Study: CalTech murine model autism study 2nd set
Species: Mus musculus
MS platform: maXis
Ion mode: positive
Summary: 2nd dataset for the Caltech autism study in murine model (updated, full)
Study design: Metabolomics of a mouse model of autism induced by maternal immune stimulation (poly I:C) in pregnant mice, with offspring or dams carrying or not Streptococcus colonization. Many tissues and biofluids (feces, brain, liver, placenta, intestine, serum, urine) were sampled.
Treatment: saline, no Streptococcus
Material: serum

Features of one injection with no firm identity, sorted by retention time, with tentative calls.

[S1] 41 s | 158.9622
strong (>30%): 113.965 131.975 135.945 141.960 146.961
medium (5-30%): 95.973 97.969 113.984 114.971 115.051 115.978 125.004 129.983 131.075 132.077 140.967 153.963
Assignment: Reads as inorganic or metal-containing ion. A better scan would help confirm this.

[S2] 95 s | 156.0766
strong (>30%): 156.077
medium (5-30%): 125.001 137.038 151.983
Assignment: Tentative composition C6H10N3O2+.

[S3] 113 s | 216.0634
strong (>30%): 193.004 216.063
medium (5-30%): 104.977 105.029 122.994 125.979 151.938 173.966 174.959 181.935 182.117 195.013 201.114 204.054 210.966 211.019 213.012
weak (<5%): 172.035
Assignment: The ion is C10H11NNaO3+. Another ion of the same compound would help confirm this.

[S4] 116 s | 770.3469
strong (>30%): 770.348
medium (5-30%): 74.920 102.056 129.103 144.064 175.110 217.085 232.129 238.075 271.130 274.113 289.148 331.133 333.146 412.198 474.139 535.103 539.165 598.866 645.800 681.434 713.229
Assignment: Unassigned.

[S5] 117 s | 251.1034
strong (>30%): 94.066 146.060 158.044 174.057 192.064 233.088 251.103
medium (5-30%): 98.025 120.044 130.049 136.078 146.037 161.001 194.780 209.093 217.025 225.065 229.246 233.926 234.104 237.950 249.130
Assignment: The ion is C12H15N2O4+. A better scan would help confirm this.

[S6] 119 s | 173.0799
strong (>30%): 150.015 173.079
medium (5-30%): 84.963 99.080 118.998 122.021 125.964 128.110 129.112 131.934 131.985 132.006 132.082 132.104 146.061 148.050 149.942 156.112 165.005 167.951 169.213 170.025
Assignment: Tentative composition C6H14NaO4+. This spectrum alone may not be enough to confirm it. Much of the strong signal is not assigned to this ion.

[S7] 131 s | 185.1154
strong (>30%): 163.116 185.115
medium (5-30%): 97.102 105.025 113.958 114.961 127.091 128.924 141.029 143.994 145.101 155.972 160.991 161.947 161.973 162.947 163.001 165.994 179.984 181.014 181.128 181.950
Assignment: Not annotated.

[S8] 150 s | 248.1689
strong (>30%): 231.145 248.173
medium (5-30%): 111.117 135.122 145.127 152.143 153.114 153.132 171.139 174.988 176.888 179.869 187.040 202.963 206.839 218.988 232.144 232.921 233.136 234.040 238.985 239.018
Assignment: Not annotated.
